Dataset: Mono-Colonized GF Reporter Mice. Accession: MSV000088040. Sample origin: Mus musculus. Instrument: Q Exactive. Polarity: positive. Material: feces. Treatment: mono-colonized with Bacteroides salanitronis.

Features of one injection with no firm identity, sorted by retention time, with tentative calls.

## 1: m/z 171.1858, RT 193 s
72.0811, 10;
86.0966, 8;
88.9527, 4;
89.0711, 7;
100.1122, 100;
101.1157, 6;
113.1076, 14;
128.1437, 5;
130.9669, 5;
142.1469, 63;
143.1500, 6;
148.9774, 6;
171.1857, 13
C10H23N2+; most likely C10H22N2 as [M+H]+. No structure assigned.
Structure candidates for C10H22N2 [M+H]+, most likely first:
- N,N,N',N'-tetraethylethene-1,2-diamine, CCN(C=CN(CC)CC)CC, p=0.17
- not listed, p=0.83
Fragment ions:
- 72.0811 C4H10N+ loss of C6H13N
- 86.0966 C5H12N+ loss of C5H11N
- 100.1122 C6H14N+ loss of C4H9N
- 113.1076 C6H13N2+ loss of C4H10
- 128.1437 C8H18N+ loss of C2H5N
- 171.1857 C10H23N2+ (precursor)

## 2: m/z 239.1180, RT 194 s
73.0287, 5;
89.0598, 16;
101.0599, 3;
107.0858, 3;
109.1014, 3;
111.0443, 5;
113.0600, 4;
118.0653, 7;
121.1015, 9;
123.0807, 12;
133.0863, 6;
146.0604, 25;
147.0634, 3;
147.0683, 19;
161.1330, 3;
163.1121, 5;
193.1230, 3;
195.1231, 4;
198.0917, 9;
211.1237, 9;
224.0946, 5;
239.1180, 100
Reads as calcium adduct ion (CaC9H19N4O+).

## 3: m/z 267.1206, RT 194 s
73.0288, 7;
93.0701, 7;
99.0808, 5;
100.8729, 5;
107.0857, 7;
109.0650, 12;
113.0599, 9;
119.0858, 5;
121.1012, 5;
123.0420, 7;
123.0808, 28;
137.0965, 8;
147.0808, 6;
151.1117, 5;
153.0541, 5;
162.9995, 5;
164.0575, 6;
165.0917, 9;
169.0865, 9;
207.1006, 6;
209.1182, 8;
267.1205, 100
Ion formula probably C12H20NaO5+.
Structure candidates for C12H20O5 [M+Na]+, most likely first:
- Penicimonoterpene, CC(=O)OCC(C)=CCCC(C)(O)CC(=O)O, p=0.12
- not listed, p=0.88
Fragment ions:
- 73.0288 C3H5O2+
- 93.0701 C7H9+
- 99.0808 C6H11O+
- 107.0857 C8H11+
- 109.0650 C7H9O+
- 113.0599 C6H9O2+
- 119.0858 C9H11+
- 121.1012 C9H13+
- 123.0420 C5H8NaO2+
- 123.0808 C8H11O+
- 137.0965 C9H13O+
- 147.0808 C10H11O+
- 151.1117 C10H15O+
- 153.0541 C8H9O3+
- 165.0917 C10H13O2+
- 169.0865 C9H13O3+ loss of C3H7NaO2
- 207.1006 C10H16NaO3+ loss of C2H4O2
- 209.1182 C12H17O3+ loss of H3NaO2
- 267.1205 C12H20NaO5+ (precursor)

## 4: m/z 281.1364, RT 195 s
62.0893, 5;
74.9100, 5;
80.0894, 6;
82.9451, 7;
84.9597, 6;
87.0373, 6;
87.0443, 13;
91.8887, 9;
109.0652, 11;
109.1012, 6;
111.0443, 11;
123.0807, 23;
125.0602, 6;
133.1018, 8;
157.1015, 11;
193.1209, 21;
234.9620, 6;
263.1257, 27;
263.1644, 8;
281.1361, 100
Ion formula probably C13H22NaO5+. This scan alone may not settle the call.
Fragment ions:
- 87.0443 C4H7O2+
- 109.0652 C7H9O+
- 109.1012 C8H13+
- 111.0443 C6H7O2+
- 123.0807 C8H11O+
- 125.0602 C7H9O2+
- 133.1018 C10H13+
- 157.1015 C12H13+
- 193.1209 C10H18NaO2+ loss of C3H4O3
- 263.1257 C13H20NaO4+ loss of H2O
- 281.1361 C13H22NaO5+ (precursor)

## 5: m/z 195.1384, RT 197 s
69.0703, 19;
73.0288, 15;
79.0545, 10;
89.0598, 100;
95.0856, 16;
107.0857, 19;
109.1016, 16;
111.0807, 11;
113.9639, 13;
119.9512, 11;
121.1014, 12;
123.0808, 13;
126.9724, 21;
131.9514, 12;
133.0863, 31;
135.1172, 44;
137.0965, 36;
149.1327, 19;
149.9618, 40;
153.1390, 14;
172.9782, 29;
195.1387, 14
C12H19O2+; most likely C12H18O2 as [M+H]+. No structure assigned.
Structure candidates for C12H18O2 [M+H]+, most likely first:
- C=C(C)C1CC=C(C)C(OC(C)=O)C1, p=0.17
- not listed, p=0.83
Fragment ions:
- 69.0703 C5H9+
- 73.0288 C3H5O2+
- 79.0545 C6H7+
- 95.0856 C7H11+
- 107.0857 C8H11+ loss of C4H8O2
- 109.1016 C8H13+ loss of C4H6O2
- 111.0807 C7H11O+ loss of C5H8O
- 121.1014 C9H13+ loss of C3H6O2
- 123.0808 C8H11O+ loss of C4H8O
- 135.1172 C10H15+ loss of C2H4O2
- 137.0965 C9H13O+ loss of C3H6O
- 149.1327 C11H17+ loss of CH2O2
- 195.1387 C12H19O2+ (precursor)

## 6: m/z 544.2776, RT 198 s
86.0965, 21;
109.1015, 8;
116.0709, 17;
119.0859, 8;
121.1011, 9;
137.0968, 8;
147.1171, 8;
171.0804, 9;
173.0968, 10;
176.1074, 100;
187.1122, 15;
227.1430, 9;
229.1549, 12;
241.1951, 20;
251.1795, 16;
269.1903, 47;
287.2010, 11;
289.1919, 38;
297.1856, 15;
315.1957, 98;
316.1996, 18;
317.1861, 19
Ion formula probably C26H42NO11+. This scan alone may not settle the call.
Fragment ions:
- 109.1015 C8H13+
- 119.0859 C9H11+
- 121.1011 C9H13+
- 137.0968 C9H13O+
- 147.1171 C11H15+
- 171.0804 C12H11O+
- 173.0968 C12H13O+
- 176.1074 C11H14NO+
- 187.1122 C13H15O+
- 227.1430 C16H19O+
- 241.1951 C18H25+
- 251.1795 C19H23+
- 269.1903 C19H25O+
- 287.2010 C19H27O2+
- 297.1856 C20H25O2+
- 315.1957 C20H27O3+

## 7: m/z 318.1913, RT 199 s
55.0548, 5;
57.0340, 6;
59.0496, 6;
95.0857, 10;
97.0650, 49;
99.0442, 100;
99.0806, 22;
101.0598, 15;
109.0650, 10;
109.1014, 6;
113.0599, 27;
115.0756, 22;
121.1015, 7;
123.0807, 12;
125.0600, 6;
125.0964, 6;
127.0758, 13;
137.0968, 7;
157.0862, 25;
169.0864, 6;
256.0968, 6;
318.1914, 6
C15H28NO6+; most likely C15H24O6 as [M+NH4]+. No structure assigned.
Structure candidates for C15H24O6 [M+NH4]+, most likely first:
- CC=COC1C(C2COC(C)(C)O2)OC2OC(C)(C)OC21, p=0.11
- not listed, p=0.89
Fragment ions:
- 55.0548 C4H7+
- 57.0340 C3H5O+
- 59.0496 C3H7O+
- 95.0857 C7H11+
- 97.0650 C6H9O+
- 99.0442 C5H7O2+
- 99.0806 C6H11O+
- 101.0598 C5H9O2+
- 109.0650 C7H9O+
- 109.1014 C8H13+
- 113.0599 C6H9O2+
- 115.0756 C6H11O2+
- 121.1015 C9H13+
- 123.0807 C8H11O+
- 125.0600 C7H9O2+
- 125.0964 C8H13O+
- 127.0758 C7H11O2+
- 137.0968 C9H13O+
- 157.0862 C8H13O3+
- 169.0864 C9H13O3+
- 318.1914 C15H28NO6+ (precursor)

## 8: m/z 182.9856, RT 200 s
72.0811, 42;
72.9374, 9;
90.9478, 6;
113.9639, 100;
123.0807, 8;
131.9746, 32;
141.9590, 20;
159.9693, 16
Reads as iron adduct ion (FeC5H7N2O2+).
